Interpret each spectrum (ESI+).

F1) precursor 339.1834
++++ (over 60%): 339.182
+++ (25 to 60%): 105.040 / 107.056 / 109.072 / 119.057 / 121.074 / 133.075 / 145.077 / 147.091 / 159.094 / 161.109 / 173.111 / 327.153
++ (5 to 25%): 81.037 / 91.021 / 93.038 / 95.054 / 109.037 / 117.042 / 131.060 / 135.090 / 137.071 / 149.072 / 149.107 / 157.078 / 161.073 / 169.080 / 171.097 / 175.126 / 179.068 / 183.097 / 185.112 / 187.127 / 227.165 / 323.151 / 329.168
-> Low-mass fragments fit 149.107 C9H13N2+, 137.071 C7H9N2O+. Elutes at 3.8 min.

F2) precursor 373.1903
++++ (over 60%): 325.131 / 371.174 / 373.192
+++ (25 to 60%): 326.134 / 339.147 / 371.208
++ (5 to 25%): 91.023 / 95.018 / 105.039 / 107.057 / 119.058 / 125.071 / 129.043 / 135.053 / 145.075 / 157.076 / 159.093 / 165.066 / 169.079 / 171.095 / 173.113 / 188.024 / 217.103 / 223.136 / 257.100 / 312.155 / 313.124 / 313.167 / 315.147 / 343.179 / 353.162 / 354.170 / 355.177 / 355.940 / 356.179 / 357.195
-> Neutral losses: CH2O to 343.179. Low-mass fragments fit 125.071 C6H9N2O+. Elutes at 3.8 min.

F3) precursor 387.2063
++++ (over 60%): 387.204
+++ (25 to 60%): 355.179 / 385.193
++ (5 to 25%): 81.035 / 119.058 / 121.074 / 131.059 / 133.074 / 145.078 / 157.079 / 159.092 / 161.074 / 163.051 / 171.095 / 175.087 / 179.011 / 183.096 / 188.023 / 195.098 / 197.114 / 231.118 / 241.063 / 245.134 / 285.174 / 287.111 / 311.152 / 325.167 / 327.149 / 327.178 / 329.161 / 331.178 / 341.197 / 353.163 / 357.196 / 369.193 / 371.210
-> Neutral losses: CH2O to 357.196, CH4O to 355.179. Elutes at 3.8 min.

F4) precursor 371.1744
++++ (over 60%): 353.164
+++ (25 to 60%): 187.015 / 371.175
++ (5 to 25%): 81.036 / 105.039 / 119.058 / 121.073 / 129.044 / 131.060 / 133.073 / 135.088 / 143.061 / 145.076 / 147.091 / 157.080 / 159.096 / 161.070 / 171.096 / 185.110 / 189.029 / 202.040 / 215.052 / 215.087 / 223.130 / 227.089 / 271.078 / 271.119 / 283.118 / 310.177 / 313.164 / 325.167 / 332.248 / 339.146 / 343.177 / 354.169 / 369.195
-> Neutral losses: H2O to 353.164. Low-mass fragments fit 143.061 C9H7N2+. Elutes at 4.0 min.

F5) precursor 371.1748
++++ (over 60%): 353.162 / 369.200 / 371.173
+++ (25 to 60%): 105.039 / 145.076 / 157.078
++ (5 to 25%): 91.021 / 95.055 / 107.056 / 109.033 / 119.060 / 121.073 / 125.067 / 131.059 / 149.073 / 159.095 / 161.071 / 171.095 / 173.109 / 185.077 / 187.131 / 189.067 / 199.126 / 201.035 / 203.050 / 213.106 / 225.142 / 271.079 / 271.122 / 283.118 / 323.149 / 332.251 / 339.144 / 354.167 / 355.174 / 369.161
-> Low-mass fragments fit 119.060 C7H7N2+. Elutes at 4.0 min.

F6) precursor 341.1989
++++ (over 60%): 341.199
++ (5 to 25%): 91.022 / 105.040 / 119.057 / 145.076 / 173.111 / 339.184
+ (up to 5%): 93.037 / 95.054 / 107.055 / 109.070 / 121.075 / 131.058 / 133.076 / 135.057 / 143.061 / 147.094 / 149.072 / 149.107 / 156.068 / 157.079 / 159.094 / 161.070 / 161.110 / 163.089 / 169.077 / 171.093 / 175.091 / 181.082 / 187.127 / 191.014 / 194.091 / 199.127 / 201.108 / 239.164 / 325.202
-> Low-mass fragments fit 149.107 C9H13N2+, 143.061 C9H7N2+, 133.076 C8H9N2+. Elutes at 4.0 min.

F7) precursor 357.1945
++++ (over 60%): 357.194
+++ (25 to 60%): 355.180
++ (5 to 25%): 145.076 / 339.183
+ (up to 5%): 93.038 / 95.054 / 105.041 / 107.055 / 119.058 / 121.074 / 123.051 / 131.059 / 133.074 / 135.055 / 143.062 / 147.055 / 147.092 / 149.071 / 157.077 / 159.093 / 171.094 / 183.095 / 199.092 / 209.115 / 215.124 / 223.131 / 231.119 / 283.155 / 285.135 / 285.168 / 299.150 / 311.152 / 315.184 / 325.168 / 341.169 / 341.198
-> Neutral losses: H2O to 339.183, CH4O to 325.168. Elutes at 3.9 min.

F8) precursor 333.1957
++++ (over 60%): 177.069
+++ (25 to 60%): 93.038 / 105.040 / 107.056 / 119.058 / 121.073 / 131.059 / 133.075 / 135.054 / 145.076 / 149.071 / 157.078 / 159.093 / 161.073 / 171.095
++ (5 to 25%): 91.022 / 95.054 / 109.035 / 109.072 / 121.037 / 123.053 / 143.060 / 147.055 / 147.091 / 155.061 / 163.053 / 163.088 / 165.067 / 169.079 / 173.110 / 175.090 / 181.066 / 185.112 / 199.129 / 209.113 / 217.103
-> Low-mass fragments fit 155.061 C10H7N2+, 143.060 C9H7N2+. Elutes at 3.9 min.

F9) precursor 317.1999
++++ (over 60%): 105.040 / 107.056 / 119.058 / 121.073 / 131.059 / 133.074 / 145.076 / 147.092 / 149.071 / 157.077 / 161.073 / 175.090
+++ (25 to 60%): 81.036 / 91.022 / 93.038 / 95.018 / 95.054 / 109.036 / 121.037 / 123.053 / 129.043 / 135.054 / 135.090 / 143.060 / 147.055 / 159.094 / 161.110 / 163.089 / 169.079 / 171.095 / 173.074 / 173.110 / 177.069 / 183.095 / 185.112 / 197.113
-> Low-mass fragments fit 143.060 C9H7N2+. Elutes at 3.8 min.

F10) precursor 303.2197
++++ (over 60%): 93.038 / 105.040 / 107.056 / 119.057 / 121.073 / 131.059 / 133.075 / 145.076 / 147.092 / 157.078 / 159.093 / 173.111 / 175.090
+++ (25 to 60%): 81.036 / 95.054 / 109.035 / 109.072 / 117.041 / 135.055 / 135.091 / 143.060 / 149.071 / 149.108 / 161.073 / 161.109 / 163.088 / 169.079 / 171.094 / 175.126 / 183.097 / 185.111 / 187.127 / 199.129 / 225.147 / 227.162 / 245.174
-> Low-mass fragments fit 149.108 C9H13N2+. Elutes at 3.9 min.

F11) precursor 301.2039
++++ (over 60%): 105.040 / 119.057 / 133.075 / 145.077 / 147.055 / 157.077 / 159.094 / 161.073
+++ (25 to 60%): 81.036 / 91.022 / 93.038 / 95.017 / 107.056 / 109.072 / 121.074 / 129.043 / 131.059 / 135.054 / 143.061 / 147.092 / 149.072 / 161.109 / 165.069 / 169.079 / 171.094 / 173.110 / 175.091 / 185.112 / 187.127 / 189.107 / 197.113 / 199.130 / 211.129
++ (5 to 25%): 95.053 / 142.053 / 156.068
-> Low-mass fragments fit 143.061 C9H7N2+. Elutes at 3.8 min.

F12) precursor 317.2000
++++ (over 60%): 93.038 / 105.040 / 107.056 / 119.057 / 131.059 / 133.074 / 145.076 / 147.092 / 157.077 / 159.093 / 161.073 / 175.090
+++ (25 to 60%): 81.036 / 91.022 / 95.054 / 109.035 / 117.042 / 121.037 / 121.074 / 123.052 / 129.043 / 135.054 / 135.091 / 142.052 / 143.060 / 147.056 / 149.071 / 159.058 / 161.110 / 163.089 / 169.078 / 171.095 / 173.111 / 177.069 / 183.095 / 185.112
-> Low-mass fragments fit 143.060 C9H7N2+. Elutes at 3.8 min.

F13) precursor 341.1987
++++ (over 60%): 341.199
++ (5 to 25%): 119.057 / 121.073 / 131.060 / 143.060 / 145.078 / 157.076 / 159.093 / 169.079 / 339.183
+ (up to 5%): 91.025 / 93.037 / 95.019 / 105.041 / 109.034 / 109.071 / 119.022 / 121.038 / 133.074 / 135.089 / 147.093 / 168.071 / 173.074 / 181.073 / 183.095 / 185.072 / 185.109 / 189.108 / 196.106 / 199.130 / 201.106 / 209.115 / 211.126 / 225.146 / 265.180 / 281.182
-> Low-mass fragments fit 143.060 C9H7N2+. Elutes at 4.0 min.

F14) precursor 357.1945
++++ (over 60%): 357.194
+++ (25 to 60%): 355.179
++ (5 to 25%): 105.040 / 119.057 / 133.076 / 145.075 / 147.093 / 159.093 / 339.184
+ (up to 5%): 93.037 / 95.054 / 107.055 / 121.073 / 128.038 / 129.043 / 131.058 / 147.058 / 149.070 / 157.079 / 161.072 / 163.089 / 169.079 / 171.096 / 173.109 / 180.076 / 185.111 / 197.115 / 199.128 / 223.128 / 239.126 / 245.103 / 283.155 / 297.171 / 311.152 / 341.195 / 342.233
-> Candidate ion formulas, none certain: C17H30N2O4P+, score 0.51. If right, neutral C17H29N2O4P, [M+H]+. Under C17H30N2O4P+: peaks explained: 339.184 C17H28N2O3P+, 311.152 C15H24N2O3P+, 149.070 C8H9N2O+, 133.076 C8H9N2+. Neutral losses: H2O to 339.184. Elutes at 3.8 min.

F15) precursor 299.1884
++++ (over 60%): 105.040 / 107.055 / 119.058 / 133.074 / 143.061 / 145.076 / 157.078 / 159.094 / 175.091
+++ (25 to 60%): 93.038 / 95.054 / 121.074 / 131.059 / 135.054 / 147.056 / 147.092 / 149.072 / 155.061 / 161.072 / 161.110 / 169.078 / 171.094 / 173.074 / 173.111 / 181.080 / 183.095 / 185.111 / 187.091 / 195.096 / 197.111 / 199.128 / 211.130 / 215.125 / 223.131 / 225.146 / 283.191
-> Low-mass fragments fit 155.061 C10H7N2+, 143.061 C9H7N2+. Elutes at 4.0 min.

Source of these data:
Sample origin: Sarcophyton glaucum
Acquired on: maXis
Material: soft coral tissue, dried
Method: C18 reverse phase, ESI positive, maXis
Genotype: clade D
Latitude and longitude as deposited: 7.31 N, 134.52 E
Extract: dichloromethane-methanol (1:1)
Project: Sarcophyton coral samples from Palau
